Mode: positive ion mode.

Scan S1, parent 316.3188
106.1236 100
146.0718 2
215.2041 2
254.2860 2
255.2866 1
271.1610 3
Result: Best ion formula, uncertain: C19H42NO2+. A better scan would help confirm this. Some main peaks are unassigned, so the spectrum may be mixed. Observed at 11.2 min.

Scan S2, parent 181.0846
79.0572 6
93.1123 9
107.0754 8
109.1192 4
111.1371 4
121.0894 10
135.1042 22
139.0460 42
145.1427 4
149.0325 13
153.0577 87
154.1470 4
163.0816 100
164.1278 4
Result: Best ion formula, uncertain: C10H13O3+. A better scan would help confirm this. Some main peaks are unassigned, so the spectrum may be mixed. Observed at 11.2 min.

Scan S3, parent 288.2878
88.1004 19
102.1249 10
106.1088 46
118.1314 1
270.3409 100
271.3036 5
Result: Best ion formula, uncertain: C17H38NO2+. A better scan would help confirm this. Some main peaks are unassigned, so the spectrum may be mixed. Observed at 11.2 min.

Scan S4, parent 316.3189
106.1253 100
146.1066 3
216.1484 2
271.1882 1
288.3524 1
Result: Best ion formula, uncertain: C19H42NO2+. A better scan would help confirm this. Some main peaks are unassigned, so the spectrum may be mixed. Observed at 11.2 min.

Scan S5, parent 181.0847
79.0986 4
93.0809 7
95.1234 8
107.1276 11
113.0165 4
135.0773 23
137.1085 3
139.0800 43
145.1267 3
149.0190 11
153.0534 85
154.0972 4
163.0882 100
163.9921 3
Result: Best ion formula, uncertain: C10H13O3+. A better scan would help confirm this. Some main peaks are unassigned, so the spectrum may be mixed. Observed at 11.2 min.

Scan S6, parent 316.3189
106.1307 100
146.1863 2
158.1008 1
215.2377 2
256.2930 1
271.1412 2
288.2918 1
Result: Best ion formula, uncertain: C19H42NO2+. A better scan would help confirm this. Some main peaks are unassigned, so the spectrum may be mixed. Observed at 11.2 min.

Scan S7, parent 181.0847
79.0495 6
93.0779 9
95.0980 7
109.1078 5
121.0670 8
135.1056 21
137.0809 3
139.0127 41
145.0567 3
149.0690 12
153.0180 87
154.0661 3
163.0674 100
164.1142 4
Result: Best ion formula, uncertain: C10H13O3+. A better scan would help confirm this. Some main peaks are unassigned, so the spectrum may be mixed. Observed at 11.2 min.

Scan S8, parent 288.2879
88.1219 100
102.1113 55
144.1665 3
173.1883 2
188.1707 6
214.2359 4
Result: Best ion formula, uncertain: C17H38NO2+. A better scan would help confirm this. Some main peaks are unassigned, so the spectrum may be mixed. Observed at 11.2 min.

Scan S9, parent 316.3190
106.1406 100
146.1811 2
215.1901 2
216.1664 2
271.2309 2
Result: Best ion formula, uncertain: C19H42NO2+. A better scan would help confirm this. Some main peaks are unassigned, so the spectrum may be mixed. Observed at 11.2 min.

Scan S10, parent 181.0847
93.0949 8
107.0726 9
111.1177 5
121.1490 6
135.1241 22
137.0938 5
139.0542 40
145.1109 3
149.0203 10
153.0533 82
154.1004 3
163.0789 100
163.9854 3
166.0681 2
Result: Best ion formula, uncertain: C10H13O3+. A better scan would help confirm this. Some main peaks are unassigned, so the spectrum may be mixed. Observed at 11.2 min.

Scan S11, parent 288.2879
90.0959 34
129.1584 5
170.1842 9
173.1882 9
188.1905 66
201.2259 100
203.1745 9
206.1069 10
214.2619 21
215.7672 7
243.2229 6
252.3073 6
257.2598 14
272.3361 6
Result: Best ion formula, uncertain: C17H38NO2+. A better scan would help confirm this. Some main peaks are unassigned, so the spectrum may be mixed. Observed at 11.2 min.

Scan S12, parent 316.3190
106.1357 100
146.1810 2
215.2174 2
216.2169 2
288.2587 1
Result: Best ion formula, uncertain: C19H42NO2+. A better scan would help confirm this. Some main peaks are unassigned, so the spectrum may be mixed. Observed at 11.2 min.

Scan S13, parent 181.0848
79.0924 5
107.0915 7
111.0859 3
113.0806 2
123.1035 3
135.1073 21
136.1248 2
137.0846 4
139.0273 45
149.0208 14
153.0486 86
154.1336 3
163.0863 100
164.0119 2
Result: Best ion formula, uncertain: C10H13O3+. A better scan would help confirm this. Some main peaks are unassigned, so the spectrum may be mixed. Observed at 11.2 min.

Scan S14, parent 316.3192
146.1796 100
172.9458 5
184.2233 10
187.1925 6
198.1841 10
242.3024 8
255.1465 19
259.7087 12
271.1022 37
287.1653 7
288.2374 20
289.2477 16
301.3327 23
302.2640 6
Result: Best ion formula, uncertain: C19H42NO2+. A better scan would help confirm this. Some main peaks are unassigned, so the spectrum may be mixed. Observed at 11.2 min.

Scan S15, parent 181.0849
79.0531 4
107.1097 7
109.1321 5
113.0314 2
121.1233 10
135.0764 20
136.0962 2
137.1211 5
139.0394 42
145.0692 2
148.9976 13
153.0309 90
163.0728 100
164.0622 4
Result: Best ion formula, uncertain: C10H13O3+. Observed at 11.3 min.

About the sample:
Instrument: LTQ Orbitrap Velos (Thermo Scientific)
Run details: run type: pooled QC
Dataset: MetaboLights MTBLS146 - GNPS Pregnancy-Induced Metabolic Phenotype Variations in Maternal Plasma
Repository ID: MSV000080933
